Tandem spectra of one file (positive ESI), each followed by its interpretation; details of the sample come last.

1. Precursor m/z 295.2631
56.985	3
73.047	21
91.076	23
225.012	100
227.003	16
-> Reads as siloxane background ion. This scan alone may not settle the call. tR 1.3 min.

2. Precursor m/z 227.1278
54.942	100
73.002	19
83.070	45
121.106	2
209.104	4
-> Composition C12H19O4+; not identified further. This scan alone may not settle the call. Much of the strong signal is not assigned to this ion. tR 1.3 min.

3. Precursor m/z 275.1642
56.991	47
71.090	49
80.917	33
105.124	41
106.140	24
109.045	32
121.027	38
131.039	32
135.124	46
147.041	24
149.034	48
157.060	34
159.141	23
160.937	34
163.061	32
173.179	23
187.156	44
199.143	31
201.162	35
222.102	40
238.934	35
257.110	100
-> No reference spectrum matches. No formula scored well. Mass differences fit C2H2O3 to 201.162. tR 1.3 min.

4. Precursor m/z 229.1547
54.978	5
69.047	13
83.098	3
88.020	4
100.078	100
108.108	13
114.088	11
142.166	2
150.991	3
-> Ion formula probably C11H21N2O3+. This scan alone may not settle the call. Much of the strong signal is not assigned to this ion. tR 1.3 min.

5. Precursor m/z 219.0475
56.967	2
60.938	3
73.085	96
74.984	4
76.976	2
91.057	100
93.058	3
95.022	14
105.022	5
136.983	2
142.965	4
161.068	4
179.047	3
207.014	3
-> Ion formula probably C12H11O2S+. This ion alone may not settle the call. Much of the strong signal is not assigned to this ion. tR 1.3 min.

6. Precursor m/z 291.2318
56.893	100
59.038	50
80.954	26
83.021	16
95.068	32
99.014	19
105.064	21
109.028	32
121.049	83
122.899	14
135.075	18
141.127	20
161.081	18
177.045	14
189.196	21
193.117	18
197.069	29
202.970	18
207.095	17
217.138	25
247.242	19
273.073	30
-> Ion formula probably C19H31O2+. Much of the strong signal is not assigned to this ion. tR 1.3 min.

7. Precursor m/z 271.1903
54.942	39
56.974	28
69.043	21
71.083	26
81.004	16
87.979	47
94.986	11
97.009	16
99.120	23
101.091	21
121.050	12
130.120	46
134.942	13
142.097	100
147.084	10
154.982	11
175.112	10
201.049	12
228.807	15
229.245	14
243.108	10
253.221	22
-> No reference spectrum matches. No formula scored well. tR 1.3 min.

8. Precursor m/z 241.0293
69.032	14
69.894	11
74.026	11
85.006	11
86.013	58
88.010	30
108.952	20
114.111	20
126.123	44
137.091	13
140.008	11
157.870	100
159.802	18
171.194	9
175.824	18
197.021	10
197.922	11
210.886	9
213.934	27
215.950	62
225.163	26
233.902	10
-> Ion formula probably C12H10NaO2S+. This ion alone may not settle the call. Much of the strong signal is not assigned to this ion. tR 1.3 min.

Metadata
Sample origin: Homo sapiens
Acquired on: Orbitrap Eclipse
Study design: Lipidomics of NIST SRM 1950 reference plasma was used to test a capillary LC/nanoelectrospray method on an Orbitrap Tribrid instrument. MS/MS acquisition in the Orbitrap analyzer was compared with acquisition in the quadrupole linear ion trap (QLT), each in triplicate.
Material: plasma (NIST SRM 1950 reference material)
Method: MS/MS in quadrupole linear ion trap
Study: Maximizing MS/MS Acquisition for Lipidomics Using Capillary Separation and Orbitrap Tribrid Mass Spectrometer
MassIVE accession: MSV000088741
